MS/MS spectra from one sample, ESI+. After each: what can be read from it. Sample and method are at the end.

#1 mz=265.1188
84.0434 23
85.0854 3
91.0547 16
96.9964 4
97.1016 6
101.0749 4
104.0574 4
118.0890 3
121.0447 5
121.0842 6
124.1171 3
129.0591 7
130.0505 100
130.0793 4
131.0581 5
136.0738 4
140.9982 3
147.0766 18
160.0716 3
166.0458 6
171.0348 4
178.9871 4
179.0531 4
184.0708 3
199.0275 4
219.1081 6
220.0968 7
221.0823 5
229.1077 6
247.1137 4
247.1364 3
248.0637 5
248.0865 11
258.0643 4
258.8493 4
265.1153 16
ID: [M+H]+ of C13H16N2O4; best candidate, uncertain: Phenylacetylglutamine, NC(=O)CCC(NC(=O)Cc1ccccc1)C(=O)O. Retention time: 154 s.
Possible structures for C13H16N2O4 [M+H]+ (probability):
- Phenylacetylglutamine, NC(=O)CCC(NC(=O)Cc1ccccc1)C(=O)O 0.56
- other 0.44
Fragment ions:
- m/z 265.1153 precursor
- m/z 220.0968 C12H14NO3+ loss of CH3NO
- m/z 147.0766 C5H11N2O3+ loss of C8H6O
- m/z 130.0505 C5H8NO3+ loss of C8H9NO
- m/z 97.1016 C7H13+ loss of C6H4N2O4
- m/z 91.0547 C7H7+ loss of C6H10N2O4

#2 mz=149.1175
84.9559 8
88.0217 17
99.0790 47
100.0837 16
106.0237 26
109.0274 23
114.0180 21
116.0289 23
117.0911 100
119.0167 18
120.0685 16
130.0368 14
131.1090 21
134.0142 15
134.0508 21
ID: Ion C7H17O3+, likely [M+H]+ of C7H16O3; structure open. Retention time: 154 s.

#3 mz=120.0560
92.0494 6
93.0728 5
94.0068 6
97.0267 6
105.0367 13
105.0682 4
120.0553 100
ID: Best ion formula, uncertain: C6H6N3+. May be an in-source fragment. Retention time: 157 s.

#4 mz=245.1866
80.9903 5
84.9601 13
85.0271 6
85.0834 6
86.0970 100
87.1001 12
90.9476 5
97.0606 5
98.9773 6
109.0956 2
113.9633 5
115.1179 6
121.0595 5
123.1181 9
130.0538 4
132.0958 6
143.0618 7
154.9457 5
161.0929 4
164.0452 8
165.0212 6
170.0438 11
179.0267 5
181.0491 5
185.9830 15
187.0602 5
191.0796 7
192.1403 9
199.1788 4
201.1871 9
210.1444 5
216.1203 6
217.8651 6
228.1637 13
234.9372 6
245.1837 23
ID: Ion C12H25N2O3+, likely [M+H]+ of C12H24N2O3; structure open. Retention time: 160 s.
Possible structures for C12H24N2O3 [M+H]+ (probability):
- Leucylleucine, CC(C)CC(N)C(=O)NC(CC(C)C)C(=O)O 0.10
- H-Leu-Ile-OH, CCC(C)C(NC(=O)C(N)CC(C)C)C(=O)O 0.07
- other 0.83
Fragment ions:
- m/z 245.1837 precursor
- m/z 161.0929 C6H13N2O3+ loss of C6H12
- m/z 86.0970 C5H12N+ loss of C7H13NO3

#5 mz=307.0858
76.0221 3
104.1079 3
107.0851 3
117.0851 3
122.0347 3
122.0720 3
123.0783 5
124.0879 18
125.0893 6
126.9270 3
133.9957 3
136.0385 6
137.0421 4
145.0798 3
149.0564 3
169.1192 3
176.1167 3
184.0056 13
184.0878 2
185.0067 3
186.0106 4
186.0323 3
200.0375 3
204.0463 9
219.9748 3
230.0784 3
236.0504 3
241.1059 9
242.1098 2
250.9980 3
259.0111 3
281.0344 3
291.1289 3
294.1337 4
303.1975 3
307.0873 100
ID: Ion C13H15N4O3S+, likely [M+H]+ of C13H14N4O3S; structure open. Retention time: 172 s.
Possible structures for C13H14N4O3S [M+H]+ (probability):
- formylsulfamethin, Cc1cc(NS(=O)(=O)c2ccc(NC=O)cc2)nc(C)n1 0.21
- C=Nc1ccc(S(=O)(=O)Nc2nc(C)cc(C)n2)cc1O (in silico) 0.05
- C=Nc1ccc(S(=O)(=O)Nc2nc(C)cc(C)n2)c(O)c1 (in silico) 0.04
- Cc1cc(C)nc(NS(=O)(=O)c2ccc(NC=O)cc2)n1 0.03
- other 0.67
Fragment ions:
- m/z 307.0873 precursor
- m/z 204.0463 C9H8N4S+•
- m/z 200.0375 C8H10NO3S+ loss of C5H5N3
- m/z 186.0323 C6H8N3O2S+ loss of C7H7NO
- m/z 184.0878 C11H10N3+ loss of C2H5NO3S
- m/z 184.0056 C7H6NO3S+ loss of C6H9N3
- m/z 137.0421 C8H9S+ loss of C5H6N4O3
- m/z 136.0385 C7H6NO2+ loss of C6H9N3OS
- m/z 123.0783 C6H9N3+•
- m/z 122.0720 C6H8N3+ loss of C7H7NO3S
- m/z 122.0347 C5H4N3O+ loss of C8H11NO2S
- m/z 107.0851 C8H11+
- m/z 76.0221 C2H6NS+

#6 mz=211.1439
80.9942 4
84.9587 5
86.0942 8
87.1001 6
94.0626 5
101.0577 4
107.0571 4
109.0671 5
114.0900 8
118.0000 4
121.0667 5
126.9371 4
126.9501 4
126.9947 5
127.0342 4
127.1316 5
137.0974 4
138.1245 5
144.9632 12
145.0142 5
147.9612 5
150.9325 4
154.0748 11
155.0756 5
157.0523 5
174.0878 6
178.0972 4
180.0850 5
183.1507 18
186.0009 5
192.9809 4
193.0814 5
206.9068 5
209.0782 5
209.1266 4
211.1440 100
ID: Best ion formula, uncertain: C11H19N2O2+. Retention time: 175 s.

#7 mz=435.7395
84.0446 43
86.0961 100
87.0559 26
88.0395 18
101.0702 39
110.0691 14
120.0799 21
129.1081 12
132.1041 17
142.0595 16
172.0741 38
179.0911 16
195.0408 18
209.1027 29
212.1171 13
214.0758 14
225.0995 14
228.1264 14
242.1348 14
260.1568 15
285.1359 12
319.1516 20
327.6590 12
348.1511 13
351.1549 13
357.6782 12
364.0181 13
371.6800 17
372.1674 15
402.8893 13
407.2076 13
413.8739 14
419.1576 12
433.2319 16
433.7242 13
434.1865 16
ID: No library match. Formula: undetermined. Fragments with one fitting formula: 101.0702 C4H9N2O+, 88.0395 C3H6NO2+, 87.0559 C3H7N2O+, 86.0961 C5H12N+, 84.0446 C4H6NO+. Retention time: 179 s.

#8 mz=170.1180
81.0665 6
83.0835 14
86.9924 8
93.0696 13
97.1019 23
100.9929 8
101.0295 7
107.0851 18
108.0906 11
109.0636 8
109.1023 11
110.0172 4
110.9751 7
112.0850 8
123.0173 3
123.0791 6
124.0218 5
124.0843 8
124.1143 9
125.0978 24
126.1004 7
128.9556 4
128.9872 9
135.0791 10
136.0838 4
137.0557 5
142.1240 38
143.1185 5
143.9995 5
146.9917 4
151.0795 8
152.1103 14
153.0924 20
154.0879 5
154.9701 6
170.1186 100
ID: The ion is C9H16NO2+. Retention time: 181 s.

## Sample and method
Species: Homo sapiens
MS platform: maXis 4G
Study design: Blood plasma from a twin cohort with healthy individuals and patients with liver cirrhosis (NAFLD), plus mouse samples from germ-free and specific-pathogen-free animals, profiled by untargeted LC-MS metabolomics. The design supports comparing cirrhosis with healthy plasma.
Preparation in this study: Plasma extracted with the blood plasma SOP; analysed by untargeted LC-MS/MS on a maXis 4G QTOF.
This injection: material: blood plasma; clinical group: healthy
Study: Nobel twin study blood plasma
MassIVE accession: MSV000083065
